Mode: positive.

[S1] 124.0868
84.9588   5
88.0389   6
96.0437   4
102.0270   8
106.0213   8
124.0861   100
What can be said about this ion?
Best ion formula, uncertain: C6H10N3+. A better scan would help confirm this. Eluted at 522 s.

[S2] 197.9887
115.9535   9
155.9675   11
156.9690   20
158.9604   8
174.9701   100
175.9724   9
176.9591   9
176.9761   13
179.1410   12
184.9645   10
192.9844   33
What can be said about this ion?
Reads as inorganic or metal-containing ion. Eluted at 524 s.

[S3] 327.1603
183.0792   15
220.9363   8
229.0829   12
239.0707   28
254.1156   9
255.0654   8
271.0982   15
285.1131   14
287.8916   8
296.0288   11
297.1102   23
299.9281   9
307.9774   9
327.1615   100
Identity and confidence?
Neutral losses: C3H6 to 285.1131, C4H8 to 271.0982. Assigned ions: 297.1102 C18H17O4+, 271.0982 C16H15O4+, 239.0707 C15H11O3+, 183.0792 C13H11O+. Best ion formula, uncertain: C20H23O4+. Eluted at 525 s.

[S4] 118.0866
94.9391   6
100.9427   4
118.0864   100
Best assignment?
Ion formula C5H12NO2+; adduct and structure open. A better scan would help confirm this. Eluted at 532 s.

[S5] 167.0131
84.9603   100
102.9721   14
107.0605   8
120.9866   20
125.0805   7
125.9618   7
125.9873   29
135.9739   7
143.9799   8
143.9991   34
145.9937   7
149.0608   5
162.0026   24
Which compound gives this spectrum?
Reads as inorganic or metal-containing ion. Eluted at 536 s.

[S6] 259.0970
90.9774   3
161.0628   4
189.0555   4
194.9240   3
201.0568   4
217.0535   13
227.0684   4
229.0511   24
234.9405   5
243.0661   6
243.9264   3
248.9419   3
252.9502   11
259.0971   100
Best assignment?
Assigned ions: 243.0661 C14H11O4+, 229.0511 C13H9O4+. Ion C15H15O4+, likely [M+H]+ of C15H14O4; structure open. Eluted at 545 s.

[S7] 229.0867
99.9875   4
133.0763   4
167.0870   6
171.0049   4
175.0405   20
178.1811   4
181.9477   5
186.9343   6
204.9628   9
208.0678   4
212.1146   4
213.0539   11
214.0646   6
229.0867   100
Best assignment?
Best ion formula, uncertain: C14H13O3+. Eluted at 547 s.

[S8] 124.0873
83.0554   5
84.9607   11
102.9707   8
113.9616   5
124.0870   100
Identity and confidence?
Best ion formula, uncertain: C6H10N3+. A better scan would help confirm this. Eluted at 555 s.

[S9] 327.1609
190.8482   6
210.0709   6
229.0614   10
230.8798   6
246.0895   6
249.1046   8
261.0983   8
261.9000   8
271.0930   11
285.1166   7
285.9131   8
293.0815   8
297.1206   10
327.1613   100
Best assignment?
Ion formula C20H23O4+; adduct and structure open. A better scan would help confirm this. Eluted at 558 s.

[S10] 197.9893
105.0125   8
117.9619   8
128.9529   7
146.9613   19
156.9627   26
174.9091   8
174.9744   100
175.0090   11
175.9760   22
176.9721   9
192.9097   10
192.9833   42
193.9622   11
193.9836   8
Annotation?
Reads as inorganic or metal-containing ion. Eluted at 567 s.

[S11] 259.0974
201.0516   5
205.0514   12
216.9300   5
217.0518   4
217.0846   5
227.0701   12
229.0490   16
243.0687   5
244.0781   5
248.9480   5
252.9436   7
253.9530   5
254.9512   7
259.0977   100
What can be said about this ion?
Neutral losses: CH4O to 227.0701, C3H6 to 217.0518. Fragment formulas: 229.0490 C13H9O4+, 227.0701 C14H11O3+, 217.0846 C13H13O3+. Ion formula C15H15O4+; adduct and structure open. Eluted at 577 s.

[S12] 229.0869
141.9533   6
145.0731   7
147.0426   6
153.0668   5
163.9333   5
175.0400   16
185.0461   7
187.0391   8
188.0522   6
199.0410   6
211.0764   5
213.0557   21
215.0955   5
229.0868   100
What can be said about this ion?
Neutral losses: H2O to 211.0764, C3H6 to 187.0391. Fragment formulas: 213.0557 C13H9O3+, 175.0400 C10H7O3+. Best ion formula, uncertain: C14H13O3+. Eluted at 577 s.

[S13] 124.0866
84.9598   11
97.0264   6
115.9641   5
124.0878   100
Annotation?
Ion formula C6H10N3+; adduct and structure open. A better scan would help confirm this. Eluted at 585 s.

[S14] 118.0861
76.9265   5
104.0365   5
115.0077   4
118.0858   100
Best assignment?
Best ion formula, uncertain: C5H12NO2+. Eluted at 600 s.

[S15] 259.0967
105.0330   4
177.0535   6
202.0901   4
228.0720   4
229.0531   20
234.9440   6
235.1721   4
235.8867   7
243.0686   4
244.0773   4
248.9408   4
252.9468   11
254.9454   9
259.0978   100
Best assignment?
Ion formula C15H15O4+; adduct and structure open. A better scan would help confirm this. Eluted at 609 s.

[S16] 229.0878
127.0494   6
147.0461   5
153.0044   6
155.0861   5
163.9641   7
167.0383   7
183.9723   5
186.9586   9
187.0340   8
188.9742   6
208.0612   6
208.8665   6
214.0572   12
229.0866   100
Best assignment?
Neutral losses: C2H2O3 to 155.0861. Ion formula C14H13O3+; adduct and structure open. A better scan would help confirm this. Eluted at 611 s.

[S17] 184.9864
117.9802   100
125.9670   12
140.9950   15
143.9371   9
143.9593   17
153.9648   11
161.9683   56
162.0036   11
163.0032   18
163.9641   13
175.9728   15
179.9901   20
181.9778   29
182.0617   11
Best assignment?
Reads as inorganic or metal-containing ion. A better scan would help confirm this. Eluted at 623 s.

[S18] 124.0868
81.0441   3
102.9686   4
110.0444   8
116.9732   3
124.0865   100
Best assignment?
Best ion formula, uncertain: C6H10N3+. A better scan would help confirm this. Eluted at 631 s.

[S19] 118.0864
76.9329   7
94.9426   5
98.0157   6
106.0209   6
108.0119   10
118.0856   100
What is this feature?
Best ion formula, uncertain: C5H12NO2+. Eluted at 633 s.

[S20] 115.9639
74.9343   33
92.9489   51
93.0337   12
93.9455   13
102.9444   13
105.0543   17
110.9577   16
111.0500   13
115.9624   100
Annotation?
Reads as inorganic or metal-containing ion. Eluted at 637 s.

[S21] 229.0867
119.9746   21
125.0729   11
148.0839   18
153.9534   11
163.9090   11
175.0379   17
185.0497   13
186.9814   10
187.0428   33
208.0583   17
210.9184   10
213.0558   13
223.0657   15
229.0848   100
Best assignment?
Ion formula C14H13O3+; adduct and structure open. A better scan would help confirm this. Much of the strong signal is not assigned to this ion. Eluted at 641 s.

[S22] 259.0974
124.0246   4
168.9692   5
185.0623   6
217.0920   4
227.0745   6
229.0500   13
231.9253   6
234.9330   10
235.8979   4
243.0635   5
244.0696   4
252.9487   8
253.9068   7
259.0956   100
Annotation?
Ion formula C15H15O4+; adduct and structure open. A better scan would help confirm this. Eluted at 645 s.

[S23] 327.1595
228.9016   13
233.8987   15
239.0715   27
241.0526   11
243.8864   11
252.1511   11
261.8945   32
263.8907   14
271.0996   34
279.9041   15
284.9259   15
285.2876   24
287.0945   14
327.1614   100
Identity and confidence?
Best ion formula, uncertain: C20H23O4+. A better scan would help confirm this. Much of the strong signal is not assigned to this ion. Eluted at 660 s.

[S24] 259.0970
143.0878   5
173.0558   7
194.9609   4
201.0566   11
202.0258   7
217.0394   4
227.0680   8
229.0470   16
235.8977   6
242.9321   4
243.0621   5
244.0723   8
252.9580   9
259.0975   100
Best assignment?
Best ion formula, uncertain: C15H15O4+. Eluted at 673 s.

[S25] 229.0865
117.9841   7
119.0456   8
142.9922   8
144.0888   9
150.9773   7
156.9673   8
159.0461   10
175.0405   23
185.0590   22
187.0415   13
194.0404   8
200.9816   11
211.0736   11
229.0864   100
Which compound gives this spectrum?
Fragments: 211.0736 C14H11O2+, 185.0590 C12H9O2+. Ion C14H13O3+, likely [M+H]+ of C14H12O3; structure open. Eluted at 674 s.

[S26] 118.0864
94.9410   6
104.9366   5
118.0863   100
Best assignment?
Best ion formula, uncertain: C5H12NO2+. Eluted at 676 s.

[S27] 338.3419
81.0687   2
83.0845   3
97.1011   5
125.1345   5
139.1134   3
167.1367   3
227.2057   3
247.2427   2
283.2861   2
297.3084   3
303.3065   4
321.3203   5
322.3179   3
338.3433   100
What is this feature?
Neutral losses: H2O + NH3 to 303.3065. Fragment formulas: 303.3065 C22H39+, 97.1011 C7H13+, 83.0845 C6H11+. Best ion formula, uncertain: C22H44NO+. Eluted at 682 s.

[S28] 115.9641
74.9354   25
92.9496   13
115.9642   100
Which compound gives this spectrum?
Reads as inorganic or metal-containing ion. A better scan would help confirm this. Eluted at 687 s.

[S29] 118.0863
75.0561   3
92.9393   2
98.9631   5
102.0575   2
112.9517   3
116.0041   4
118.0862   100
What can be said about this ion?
Best ion formula, uncertain: C5H12NO2+. Eluted at 707 s.

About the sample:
Sample origin: Citrus sinensis
MS platform: maXis 4G
Preparation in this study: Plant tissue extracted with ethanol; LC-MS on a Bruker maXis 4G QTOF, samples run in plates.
Material: Budwood
Hlb disease rating: 3
Genotype: rootstock: Swingle
Strain: Hamlin
Title: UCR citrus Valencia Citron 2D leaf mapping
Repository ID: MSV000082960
